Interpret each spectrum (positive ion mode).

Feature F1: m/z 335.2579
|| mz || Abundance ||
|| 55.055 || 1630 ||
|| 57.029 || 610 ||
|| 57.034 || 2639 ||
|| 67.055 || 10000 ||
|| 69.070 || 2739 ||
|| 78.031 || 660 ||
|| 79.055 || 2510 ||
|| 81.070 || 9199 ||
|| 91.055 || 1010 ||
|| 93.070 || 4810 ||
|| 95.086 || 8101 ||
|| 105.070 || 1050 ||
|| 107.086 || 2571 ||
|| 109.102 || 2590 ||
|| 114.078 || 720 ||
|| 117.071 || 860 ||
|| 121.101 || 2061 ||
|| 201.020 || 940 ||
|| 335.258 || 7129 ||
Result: Likely the lipid MG 18:3 (C21H36O4, [M+H-H2O]+). Confidence 0.75. Energy setting: 27.5.
Fragment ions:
  335.258 C21H35O3+ (precursor)
  121.101 C9H13+
  117.071 C9H9+
  109.102 C8H13+
  107.086 C8H11+
  105.070 C8H9+
  95.086 C7H11+
  93.070 C7H9+
  91.055 C7H7+
  81.070 C6H9+
  79.055 C6H7+
  69.070 C5H9+
  67.055 C5H7+
  57.034 C3H5O+
  55.055 C4H7+

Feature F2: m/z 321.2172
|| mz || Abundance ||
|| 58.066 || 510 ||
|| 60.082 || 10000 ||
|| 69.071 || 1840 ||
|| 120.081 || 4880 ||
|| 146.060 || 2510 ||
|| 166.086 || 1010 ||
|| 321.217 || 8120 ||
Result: Ion formula probably C18H29N2O3+. Confidence 0.58. Energy setting: 27.5.
Fragment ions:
  321.217 C18H29N2O3+ (precursor)
  166.086 C9H12NO2+
  146.060 C9H8NO+
  120.081 C8H10N+
  69.071 C5H9+
  60.082 C3H10N+
  58.066 C3H8N+

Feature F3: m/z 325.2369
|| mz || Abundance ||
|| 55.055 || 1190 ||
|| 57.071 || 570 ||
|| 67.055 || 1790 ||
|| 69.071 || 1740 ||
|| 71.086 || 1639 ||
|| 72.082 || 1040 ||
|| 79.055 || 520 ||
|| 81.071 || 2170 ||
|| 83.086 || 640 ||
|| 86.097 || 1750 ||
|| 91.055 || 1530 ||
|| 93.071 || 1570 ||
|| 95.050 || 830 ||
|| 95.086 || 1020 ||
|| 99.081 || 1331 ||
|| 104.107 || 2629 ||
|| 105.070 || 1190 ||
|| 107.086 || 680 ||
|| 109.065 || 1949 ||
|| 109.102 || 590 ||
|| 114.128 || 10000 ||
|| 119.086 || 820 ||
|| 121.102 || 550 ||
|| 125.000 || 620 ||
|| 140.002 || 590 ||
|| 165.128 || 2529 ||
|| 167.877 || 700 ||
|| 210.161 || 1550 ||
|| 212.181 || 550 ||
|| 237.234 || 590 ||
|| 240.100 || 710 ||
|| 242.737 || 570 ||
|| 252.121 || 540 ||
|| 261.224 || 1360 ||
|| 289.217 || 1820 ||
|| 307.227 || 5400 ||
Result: Mass differences fit H2O to 307.227, 2 H2O to 289.217. By mass alone: 165.128 C11H17O+, 121.102 C9H13+, 119.086 C9H11+, 114.128 C7H16N+, 109.102 C8H13+, 109.065 C7H9O+, 105.070 C8H9+, 104.107 C5H14NO+, 95.086 C7H11+, 95.050 C6H7O+, 83.086 C6H11+, 79.055 C6H7+. Possible markers: 104.107 (choline). Energy setting: 27.5.

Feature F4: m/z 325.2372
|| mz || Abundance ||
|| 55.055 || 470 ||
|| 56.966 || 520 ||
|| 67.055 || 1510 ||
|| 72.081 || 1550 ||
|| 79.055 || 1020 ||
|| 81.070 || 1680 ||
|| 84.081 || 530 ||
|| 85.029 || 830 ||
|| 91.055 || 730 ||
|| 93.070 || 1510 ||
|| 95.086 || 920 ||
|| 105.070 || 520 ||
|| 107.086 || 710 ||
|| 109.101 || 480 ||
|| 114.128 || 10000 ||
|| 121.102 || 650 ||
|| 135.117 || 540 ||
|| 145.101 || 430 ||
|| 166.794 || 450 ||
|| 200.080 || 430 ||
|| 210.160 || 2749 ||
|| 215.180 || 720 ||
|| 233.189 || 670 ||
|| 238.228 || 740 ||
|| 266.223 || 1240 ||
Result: By mass alone: 135.117 C10H15+, 121.102 C9H13+, 114.128 C7H16N+, 107.086 C8H11+, 105.070 C8H9+, 95.086 C7H11+, 93.070 C7H9+, 85.029 C4H5O2+, 84.081 C5H10N+, 81.070 C6H9+, 79.055 C6H7+, 72.081 C4H10N+, 67.055 C5H7+. Energy setting: 27.5.

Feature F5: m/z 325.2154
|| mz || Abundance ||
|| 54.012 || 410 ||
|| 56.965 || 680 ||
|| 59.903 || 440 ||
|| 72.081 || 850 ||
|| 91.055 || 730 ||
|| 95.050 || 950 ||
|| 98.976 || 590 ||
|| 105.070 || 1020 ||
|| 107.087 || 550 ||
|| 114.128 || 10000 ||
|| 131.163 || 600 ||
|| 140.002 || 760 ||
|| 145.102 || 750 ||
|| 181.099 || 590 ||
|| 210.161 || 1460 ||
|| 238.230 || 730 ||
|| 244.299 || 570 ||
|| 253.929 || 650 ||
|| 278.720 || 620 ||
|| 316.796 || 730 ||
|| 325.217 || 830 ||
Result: By mass alone: 145.102 C11H13+, 114.128 C7H16N+, 105.070 C8H9+, 95.050 C6H7O+, 91.055 C7H7+, 72.081 C4H10N+. Energy setting: 27.5.

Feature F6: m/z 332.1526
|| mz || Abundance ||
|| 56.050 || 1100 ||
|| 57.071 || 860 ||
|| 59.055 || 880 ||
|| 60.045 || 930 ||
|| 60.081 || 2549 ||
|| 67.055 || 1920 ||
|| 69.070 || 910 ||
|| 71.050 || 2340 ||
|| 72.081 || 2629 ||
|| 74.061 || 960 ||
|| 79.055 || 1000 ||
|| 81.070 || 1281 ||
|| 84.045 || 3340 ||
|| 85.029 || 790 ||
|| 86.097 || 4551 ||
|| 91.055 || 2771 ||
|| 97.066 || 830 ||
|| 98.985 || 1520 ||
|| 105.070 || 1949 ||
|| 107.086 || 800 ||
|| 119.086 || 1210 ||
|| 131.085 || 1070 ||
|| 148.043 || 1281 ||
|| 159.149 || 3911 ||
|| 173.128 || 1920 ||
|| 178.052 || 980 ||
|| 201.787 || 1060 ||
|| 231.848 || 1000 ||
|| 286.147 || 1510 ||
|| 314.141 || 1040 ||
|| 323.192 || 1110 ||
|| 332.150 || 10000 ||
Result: Mass differences fit CH2O2 to 286.147. By mass alone: 131.085 C10H11+, 119.086 C9H11+, 107.086 C8H11+, 105.070 C8H9+, 91.055 C7H7+, 86.097 C5H12N+, 85.029 C4H5O2+, 84.045 C4H6NO+, 81.070 C6H9+, 72.081 C4H10N+, 71.050 C4H7O+, 69.070 C5H9+, 67.055 C5H7+, 57.071 C4H9+, 56.050 C3H6N+. Possible markers: 91.055 (benzyl or tropylium), 86.097 (leucine or isoleucine immonium), 85.029 (the acylcarnitine marker). Energy setting: 27.5.

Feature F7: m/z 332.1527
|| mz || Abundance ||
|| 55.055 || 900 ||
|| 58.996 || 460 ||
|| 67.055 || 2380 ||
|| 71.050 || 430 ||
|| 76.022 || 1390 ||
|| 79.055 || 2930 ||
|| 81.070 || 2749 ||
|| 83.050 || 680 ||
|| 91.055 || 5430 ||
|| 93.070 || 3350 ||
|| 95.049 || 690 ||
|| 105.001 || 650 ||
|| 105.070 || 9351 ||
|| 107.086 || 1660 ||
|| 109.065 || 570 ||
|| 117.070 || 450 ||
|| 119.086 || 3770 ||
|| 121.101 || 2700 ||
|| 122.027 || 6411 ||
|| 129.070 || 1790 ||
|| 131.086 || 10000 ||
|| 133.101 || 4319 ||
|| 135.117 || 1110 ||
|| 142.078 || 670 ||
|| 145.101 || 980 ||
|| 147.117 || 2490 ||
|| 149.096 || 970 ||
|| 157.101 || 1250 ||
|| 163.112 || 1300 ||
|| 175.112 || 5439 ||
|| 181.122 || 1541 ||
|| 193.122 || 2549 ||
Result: Likely formula C15H25NO5S ([M+H]+, ion C15H26NO5S+). Confidence 0.75. Energy setting: 27.5.
Fragment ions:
  193.122 C12H17O2+
  181.122 C11H17O2+
  175.112 C12H15O+
  163.112 C11H15O+
  157.101 C12H13+
  149.096 C10H13O+
  147.117 C11H15+
  145.101 C11H13+
  135.117 C10H15+
  133.101 C10H13+
  131.086 C10H11+
  129.070 C10H9+
  122.027 C3H8NO2S+
  121.101 C9H13+
  119.086 C9H11+
  117.070 C9H9+
  109.065 C7H9O+
  107.086 C8H11+
  105.070 C8H9+
  105.001 C3H5O2S+
  95.049 C6H7O+
  93.070 C7H9+
  91.055 C7H7+
  83.050 C5H7O+
  81.070 C6H9+
  79.055 C6H7+
  76.022 C2H6NS+
  71.050 C4H7O+
  67.055 C5H7+
  58.996 C2H3S+
  55.055 C4H7+

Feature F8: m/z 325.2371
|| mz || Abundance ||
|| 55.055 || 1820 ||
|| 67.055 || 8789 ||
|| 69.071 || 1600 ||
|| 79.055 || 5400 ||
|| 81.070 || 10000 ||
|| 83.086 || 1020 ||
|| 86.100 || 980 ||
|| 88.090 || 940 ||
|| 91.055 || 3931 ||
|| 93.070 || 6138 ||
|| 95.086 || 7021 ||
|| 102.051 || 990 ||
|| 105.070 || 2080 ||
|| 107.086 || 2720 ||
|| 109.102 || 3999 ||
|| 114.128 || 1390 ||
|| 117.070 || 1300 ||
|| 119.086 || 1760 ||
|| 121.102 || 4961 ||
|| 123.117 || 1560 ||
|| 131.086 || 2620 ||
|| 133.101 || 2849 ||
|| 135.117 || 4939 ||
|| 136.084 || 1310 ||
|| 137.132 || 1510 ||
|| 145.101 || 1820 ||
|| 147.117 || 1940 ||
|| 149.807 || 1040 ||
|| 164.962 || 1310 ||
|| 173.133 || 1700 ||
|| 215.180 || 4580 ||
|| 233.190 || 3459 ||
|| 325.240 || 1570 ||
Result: Likely the lipid MG 16:3 (C19H32O4, [M+H]+). Confidence 0.83. Energy setting: 27.5.
Fragment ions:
  325.240 C19H33O4+ (precursor)
  233.190 C16H25O+
  215.180 C16H23+
  173.133 C13H17+
  147.117 C11H15+
  145.101 C11H13+
  137.132 C10H17+
  135.117 C10H15+
  133.101 C10H13+
  131.086 C10H11+
  123.117 C9H15+
  121.102 C9H13+
  119.086 C9H11+
  117.070 C9H9+
  109.102 C8H13+
  107.086 C8H11+
  105.070 C8H9+
  95.086 C7H11+
  93.070 C7H9+
  91.055 C7H7+
  83.086 C6H11+
  81.070 C6H9+
  79.055 C6H7+
  69.071 C5H9+
  67.055 C5H7+
  55.055 C4H7+

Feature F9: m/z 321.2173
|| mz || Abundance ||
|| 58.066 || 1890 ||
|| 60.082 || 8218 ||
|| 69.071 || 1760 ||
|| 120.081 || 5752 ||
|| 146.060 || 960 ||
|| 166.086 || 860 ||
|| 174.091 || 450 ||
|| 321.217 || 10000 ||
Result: Ion formula probably C18H29N2O3+. Confidence 0.58. Energy setting: 27.5.
Fragment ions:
  321.217 C18H29N2O3+ (precursor)
  174.091 C11H12NO+
  166.086 C9H12NO2+
  146.060 C9H8NO+
  120.081 C8H10N+
  69.071 C5H9+
  60.082 C3H10N+
  58.066 C3H8N+

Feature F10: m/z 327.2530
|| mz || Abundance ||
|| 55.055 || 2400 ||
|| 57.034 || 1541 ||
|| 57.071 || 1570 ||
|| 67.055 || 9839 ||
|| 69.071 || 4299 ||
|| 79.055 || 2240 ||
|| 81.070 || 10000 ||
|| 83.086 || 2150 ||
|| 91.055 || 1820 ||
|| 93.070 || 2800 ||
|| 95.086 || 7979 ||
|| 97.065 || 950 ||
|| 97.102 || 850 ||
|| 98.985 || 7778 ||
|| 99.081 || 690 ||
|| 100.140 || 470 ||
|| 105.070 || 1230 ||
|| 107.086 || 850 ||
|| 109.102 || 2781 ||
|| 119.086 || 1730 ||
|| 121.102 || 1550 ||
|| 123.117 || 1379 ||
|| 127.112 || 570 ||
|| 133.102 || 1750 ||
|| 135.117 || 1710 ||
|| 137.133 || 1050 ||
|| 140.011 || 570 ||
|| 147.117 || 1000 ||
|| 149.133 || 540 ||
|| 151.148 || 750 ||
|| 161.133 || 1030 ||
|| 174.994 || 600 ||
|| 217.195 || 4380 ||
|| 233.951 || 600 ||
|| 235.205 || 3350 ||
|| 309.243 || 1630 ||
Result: Likely the lipid MG 16:2 (C19H34O4, [M+H]+). Confidence 0.73. Energy setting: 27.5.
Fragment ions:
  309.243 C19H33O3+
  235.205 C16H27O+
  217.195 C16H25+
  161.133 C12H17+
  151.148 C11H19+
  149.133 C11H17+
  147.117 C11H15+
  137.133 C10H17+
  135.117 C10H15+
  133.102 C10H13+
  127.112 C8H15O+
  123.117 C9H15+
  121.102 C9H13+
  119.086 C9H11+
  109.102 C8H13+
  107.086 C8H11+
  105.070 C8H9+
  99.081 C6H11O+
  97.102 C7H13+
  97.065 C6H9O+
  95.086 C7H11+
  93.070 C7H9+
  91.055 C7H7+
  83.086 C6H11+
  81.070 C6H9+
  79.055 C6H7+
  69.071 C5H9+
  67.055 C5H7+
  57.071 C4H9+
  57.034 C3H5O+
  55.055 C4H7+

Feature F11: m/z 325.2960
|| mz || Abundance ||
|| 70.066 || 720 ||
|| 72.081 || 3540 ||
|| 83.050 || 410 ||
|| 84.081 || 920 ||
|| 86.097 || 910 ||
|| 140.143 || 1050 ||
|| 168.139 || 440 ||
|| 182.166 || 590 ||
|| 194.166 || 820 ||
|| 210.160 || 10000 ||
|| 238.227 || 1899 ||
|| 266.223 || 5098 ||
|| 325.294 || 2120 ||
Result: Ion formula probably C18H37N4O+. Confidence 0.51. Energy setting: 27.5.
Fragment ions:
  325.294 C18H37N4O+ (precursor)
  266.223 C15H28N3O+
  238.227 C14H28N3+
  210.160 C11H20N3O+
  194.166 C11H20N3+
  182.166 C10H20N3+
  168.139 C10H18NO+
  140.143 C9H18N+
  86.097 C5H12N+
  84.081 C5H10N+
  83.050 C5H7O+
  72.081 C4H10N+
  70.066 C4H8N+

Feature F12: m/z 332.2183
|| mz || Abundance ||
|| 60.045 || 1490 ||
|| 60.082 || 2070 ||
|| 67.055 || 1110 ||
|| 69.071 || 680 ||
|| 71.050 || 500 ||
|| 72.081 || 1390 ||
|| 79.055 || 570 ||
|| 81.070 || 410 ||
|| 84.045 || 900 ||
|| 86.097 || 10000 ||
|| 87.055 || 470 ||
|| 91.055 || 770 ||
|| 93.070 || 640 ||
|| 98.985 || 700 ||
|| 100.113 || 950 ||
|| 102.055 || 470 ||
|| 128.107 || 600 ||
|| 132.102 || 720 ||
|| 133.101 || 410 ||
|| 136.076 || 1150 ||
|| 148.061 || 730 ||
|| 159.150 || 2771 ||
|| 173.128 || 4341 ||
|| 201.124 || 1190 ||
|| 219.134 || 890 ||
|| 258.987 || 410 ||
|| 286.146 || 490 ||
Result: Likely formula C15H29N3O5 ([M+H]+, ion C15H30N3O5+). Confidence 0.81. Energy setting: 27.5.
Fragment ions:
  219.134 C9H19N2O4+
  201.124 C9H17N2O3+
  173.128 C8H17N2O2+
  159.150 C8H19N2O+
  148.061 C5H10NO4+
  136.076 C8H10NO+
  133.101 C10H13+
  132.102 C6H14NO2+
  128.107 C7H14NO+
  102.055 C4H8NO2+
  100.113 C6H14N+
  93.070 C7H9+
  91.055 C7H7+
  87.055 C3H7N2O+
  86.097 C5H12N+
  84.045 C4H6NO+
  81.070 C6H9+
  79.055 C6H7+
  72.081 C4H10N+
  71.050 C4H7O+
  69.071 C5H9+
  67.055 C5H7+
  60.082 C3H10N+
  60.045 C2H6NO+

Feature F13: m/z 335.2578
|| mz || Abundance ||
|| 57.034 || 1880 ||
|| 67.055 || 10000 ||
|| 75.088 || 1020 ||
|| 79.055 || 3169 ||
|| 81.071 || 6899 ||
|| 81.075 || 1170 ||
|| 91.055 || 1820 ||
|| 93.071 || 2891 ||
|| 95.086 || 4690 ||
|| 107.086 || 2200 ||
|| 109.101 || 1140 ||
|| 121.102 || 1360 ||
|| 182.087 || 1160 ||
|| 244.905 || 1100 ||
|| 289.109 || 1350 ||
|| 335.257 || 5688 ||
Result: Likely the lipid MG 18:3 (C21H36O4, [M+H-H2O]+). Confidence 0.75. Energy setting: 27.5.
Fragment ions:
  335.257 C21H35O3+ (precursor)
  121.102 C9H13+
  109.101 C8H13+
  107.086 C8H11+
  95.086 C7H11+
  93.071 C7H9+
  91.055 C7H7+
  81.071 C6H9+
  79.055 C6H7+
  67.055 C5H7+
  57.034 C3H5O+

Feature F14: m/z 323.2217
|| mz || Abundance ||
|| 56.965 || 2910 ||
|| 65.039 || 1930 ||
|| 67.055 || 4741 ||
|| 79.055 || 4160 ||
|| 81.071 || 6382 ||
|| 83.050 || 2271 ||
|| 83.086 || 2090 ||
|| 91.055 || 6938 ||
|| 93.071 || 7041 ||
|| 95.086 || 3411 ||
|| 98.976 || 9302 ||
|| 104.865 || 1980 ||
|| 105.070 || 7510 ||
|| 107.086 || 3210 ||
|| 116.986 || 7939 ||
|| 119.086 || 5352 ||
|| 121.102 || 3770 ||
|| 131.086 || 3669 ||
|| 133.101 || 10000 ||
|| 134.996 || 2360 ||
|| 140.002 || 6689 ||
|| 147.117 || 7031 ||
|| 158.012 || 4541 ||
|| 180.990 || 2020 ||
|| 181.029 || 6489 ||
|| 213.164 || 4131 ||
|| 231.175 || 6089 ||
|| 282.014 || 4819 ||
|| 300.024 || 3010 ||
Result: Tentatively the lipid MG 16:4 (C19H30O4, [M+H]+). Confidence 0.51. Energy setting: 27.5.
Fragment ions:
  231.175 C16H23O+
  213.164 C16H21+
  147.117 C11H15+
  133.101 C10H13+
  131.086 C10H11+
  121.102 C9H13+
  119.086 C9H11+
  107.086 C8H11+
  105.070 C8H9+
  95.086 C7H11+
  93.071 C7H9+
  91.055 C7H7+
  83.086 C6H11+
  83.050 C5H7O+
  81.071 C6H9+
  79.055 C6H7+
  67.055 C5H7+
  65.039 C5H5+

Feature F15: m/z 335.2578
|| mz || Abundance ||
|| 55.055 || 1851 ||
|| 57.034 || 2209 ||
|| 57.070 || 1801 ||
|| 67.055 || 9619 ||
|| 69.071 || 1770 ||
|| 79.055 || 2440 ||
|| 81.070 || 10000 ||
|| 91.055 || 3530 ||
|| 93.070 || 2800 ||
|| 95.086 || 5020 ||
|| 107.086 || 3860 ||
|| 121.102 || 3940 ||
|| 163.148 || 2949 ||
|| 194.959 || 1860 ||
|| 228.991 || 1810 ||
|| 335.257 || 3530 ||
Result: Likely the lipid MG 18:3 (C21H36O4, [M+H-H2O]+). Confidence 0.74. Energy setting: 27.5.
Fragment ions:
  335.257 C21H35O3+ (precursor)
  163.148 C12H19+
  121.102 C9H13+
  107.086 C8H11+
  95.086 C7H11+
  93.070 C7H9+
  91.055 C7H7+
  81.070 C6H9+
  79.055 C6H7+
  69.071 C5H9+
  67.055 C5H7+
  57.070 C4H9+
  57.034 C3H5O+
  55.055 C4H7+

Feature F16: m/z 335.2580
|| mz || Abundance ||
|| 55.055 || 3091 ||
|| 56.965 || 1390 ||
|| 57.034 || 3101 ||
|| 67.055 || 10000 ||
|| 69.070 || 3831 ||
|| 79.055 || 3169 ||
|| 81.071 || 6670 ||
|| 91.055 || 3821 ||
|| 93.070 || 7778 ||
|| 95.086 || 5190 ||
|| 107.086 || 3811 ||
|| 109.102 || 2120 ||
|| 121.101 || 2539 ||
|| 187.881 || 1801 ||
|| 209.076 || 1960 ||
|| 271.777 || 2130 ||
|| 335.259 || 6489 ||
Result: Tentatively the lipid MG 18:3 (C21H36O4, [M+H-H2O]+). Confidence 0.57. Energy setting: 27.5.
Fragment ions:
  335.259 C21H35O3+ (precursor)
  121.101 C9H13+
  109.102 C8H13+
  107.086 C8H11+
  95.086 C7H11+
  93.070 C7H9+
  91.055 C7H7+
  81.071 C6H9+
  79.055 C6H7+
  69.070 C5H9+
  67.055 C5H7+
  57.034 C3H5O+
  55.055 C4H7+

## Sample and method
Organism listed for the study: Physcomitrium patens
Mass spectrometer: Q Exactive
Dataset: Reference metabolome of Physcomitrium patens, several tissues, redundant spectra removed
